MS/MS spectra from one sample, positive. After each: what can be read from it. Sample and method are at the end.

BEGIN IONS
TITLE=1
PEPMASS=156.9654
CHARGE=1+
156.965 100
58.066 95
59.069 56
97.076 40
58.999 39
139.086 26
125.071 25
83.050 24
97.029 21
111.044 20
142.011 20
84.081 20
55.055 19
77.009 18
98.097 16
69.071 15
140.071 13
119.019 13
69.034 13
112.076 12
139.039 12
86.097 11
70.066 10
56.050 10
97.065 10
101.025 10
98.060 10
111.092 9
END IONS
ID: Precursor loses SO3 to 77.009. Eluted at 49 s.

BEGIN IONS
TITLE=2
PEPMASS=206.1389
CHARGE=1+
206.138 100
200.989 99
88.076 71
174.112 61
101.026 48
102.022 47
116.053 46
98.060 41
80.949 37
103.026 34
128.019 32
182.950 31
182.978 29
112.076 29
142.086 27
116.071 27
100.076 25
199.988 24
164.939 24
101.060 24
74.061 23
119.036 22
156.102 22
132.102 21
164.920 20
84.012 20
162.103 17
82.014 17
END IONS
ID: Composition C9H20NO4+; not identified further. This scan alone may not settle the call. Eluted at 44 s.

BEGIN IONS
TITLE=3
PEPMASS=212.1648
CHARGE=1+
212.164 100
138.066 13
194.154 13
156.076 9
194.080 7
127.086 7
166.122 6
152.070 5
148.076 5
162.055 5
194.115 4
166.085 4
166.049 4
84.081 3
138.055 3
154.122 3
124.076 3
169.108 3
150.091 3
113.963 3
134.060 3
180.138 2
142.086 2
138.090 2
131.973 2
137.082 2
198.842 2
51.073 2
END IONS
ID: Best ion formula, uncertain: C12H22NO2+. Eluted at 55 s.

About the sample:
Source given for the study: environmental samples
MS platform: Q Exactive
Study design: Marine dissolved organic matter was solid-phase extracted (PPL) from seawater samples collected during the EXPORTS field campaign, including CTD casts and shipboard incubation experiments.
Sample metadata: setting: CTD cast seawater; material: seawater dissolved organic matter (PPL extract); method: LC-MS/MS positive mode, Q Exactive
Dataset: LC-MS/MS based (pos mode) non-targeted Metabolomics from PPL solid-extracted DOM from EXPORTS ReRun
